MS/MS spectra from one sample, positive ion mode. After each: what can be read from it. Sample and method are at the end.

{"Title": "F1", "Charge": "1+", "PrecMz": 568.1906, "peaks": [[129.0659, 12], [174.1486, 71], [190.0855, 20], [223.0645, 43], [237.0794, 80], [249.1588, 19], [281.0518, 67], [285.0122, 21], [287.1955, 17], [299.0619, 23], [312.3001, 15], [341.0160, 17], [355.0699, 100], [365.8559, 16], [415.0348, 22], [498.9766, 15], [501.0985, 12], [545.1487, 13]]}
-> Fragments with one fitting formula: 174.1486 C9H20NO2+, 129.0659 C5H9N2O2+. RT = 11.2 min

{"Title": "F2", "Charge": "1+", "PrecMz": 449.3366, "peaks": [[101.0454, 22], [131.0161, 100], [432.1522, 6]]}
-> Tentative composition C26H45N2O4+. This scan alone may not settle the call. Some main peaks are unassigned, so the spectrum may be mixed. RT = 11.2 min

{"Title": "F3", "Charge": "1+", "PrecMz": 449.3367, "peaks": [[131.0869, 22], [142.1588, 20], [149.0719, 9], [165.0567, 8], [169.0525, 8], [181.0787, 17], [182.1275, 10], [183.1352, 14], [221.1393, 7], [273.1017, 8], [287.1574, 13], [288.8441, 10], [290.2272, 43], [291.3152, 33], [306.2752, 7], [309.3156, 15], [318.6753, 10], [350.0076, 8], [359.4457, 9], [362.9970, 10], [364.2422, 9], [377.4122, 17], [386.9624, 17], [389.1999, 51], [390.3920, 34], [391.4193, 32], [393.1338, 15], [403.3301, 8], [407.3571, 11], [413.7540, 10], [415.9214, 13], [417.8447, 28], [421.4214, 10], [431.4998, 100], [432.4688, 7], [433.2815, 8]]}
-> The ion is C26H45N2O4+. This scan alone may not settle the call. Some main peaks are unassigned, so the spectrum may be mixed. RT = 11.4 min

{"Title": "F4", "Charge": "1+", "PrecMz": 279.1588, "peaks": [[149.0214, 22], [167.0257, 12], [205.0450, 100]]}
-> The ion is C16H23O4+. This scan alone may not settle the call. Some main peaks are unassigned, so the spectrum may be mixed. RT = 11.4 min

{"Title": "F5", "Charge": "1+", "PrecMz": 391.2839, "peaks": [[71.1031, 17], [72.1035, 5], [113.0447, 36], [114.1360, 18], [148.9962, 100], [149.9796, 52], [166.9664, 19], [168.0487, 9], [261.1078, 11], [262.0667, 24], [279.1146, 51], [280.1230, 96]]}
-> Tentative composition C24H39O4+. This scan alone may not settle the call. Some main peaks are unassigned, so the spectrum may be mixed. RT = 11.4 min

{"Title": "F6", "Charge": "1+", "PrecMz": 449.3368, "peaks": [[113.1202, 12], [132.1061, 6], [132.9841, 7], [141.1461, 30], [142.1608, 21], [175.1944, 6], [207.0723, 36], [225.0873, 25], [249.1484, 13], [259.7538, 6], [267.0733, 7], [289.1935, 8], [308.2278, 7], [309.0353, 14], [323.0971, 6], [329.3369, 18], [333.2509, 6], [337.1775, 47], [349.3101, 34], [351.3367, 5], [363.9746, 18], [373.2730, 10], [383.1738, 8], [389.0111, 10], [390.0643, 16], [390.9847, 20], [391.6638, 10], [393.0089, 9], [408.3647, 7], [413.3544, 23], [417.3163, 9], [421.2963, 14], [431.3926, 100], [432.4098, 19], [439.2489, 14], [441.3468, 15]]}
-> Tentative composition C26H45N2O4+. This scan alone may not settle the call. Some main peaks are unassigned, so the spectrum may be mixed. RT = 11.5 min

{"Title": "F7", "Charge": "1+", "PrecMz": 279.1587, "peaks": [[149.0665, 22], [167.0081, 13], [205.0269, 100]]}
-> The ion is C16H23O4+. This scan alone may not settle the call. Some main peaks are unassigned, so the spectrum may be mixed. RT = 11.6 min

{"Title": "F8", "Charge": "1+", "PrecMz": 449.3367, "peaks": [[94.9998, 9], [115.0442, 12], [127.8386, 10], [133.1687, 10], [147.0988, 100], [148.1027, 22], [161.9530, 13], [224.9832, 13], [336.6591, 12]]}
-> Tentative composition C26H45N2O4+. This scan alone may not settle the call. Some main peaks are unassigned, so the spectrum may be mixed. RT = 11.7 min

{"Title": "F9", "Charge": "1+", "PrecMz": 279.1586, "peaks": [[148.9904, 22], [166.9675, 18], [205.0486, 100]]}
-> The ion is C16H23O4+. This scan alone may not settle the call. Some main peaks are unassigned, so the spectrum may be mixed. RT = 11.7 min

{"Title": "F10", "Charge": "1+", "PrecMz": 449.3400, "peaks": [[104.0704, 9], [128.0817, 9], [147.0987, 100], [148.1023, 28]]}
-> Fragments with one fitting formula: 128.0817 C5H10N3O+, 104.0704 C4H10NO2+. RT = 11.8 min

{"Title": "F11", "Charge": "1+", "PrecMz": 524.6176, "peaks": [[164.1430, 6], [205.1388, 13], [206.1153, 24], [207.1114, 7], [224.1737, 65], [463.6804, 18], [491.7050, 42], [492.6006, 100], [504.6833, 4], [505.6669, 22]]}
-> Reads as inorganic or metal-containing ion. This scan alone may not settle the call. RT = 11.8 min

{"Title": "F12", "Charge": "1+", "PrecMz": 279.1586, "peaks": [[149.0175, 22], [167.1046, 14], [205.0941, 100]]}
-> The ion is C16H23O4+. Some main peaks are unassigned, so the spectrum may be mixed. RT = 11.9 min

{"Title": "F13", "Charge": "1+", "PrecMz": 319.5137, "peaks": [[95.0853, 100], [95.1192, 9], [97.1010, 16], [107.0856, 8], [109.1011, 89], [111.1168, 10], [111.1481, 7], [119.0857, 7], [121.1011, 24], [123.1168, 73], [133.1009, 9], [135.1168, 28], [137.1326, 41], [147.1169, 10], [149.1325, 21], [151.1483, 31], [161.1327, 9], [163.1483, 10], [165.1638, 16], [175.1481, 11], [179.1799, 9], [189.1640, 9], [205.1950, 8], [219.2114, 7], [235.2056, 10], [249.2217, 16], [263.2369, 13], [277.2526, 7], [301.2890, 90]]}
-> Fragments with one fitting formula: 119.0857 C9H11+, 111.1168 C8H15+, 109.1011 C8H13+, 107.0856 C8H11+, 97.1010 C7H13+, 95.0853 C7H11+. RT = 12.0 min

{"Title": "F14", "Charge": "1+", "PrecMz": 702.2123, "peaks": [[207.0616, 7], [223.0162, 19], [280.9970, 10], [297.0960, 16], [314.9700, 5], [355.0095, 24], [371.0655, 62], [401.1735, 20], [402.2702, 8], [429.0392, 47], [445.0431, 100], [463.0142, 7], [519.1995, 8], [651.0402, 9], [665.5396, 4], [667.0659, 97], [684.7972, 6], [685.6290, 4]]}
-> Reads as siloxane background ion. This scan alone may not settle the call. RT = 12.0 min

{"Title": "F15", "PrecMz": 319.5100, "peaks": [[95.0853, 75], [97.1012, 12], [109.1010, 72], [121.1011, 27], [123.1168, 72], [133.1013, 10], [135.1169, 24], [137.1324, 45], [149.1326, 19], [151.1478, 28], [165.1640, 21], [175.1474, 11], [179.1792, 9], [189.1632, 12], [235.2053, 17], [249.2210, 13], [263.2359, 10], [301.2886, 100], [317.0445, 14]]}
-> Fragments with one fitting formula: 109.1010 C8H13+, 97.1012 C7H13+, 95.0853 C7H11+. RT = 12.1 min

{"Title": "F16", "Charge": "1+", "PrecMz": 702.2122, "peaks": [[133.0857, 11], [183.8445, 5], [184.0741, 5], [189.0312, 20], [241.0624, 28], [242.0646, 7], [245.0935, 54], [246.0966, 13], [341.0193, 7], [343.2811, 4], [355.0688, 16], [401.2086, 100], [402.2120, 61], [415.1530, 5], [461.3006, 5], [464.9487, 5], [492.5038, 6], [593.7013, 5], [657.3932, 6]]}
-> Reads as siloxane background ion. This scan alone may not settle the call. RT = 12.1 min

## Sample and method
MS platform: LTQ Velos ETD
Method: lipidomics LC-MS/MS positive mode
Run type: pooled QC
Title: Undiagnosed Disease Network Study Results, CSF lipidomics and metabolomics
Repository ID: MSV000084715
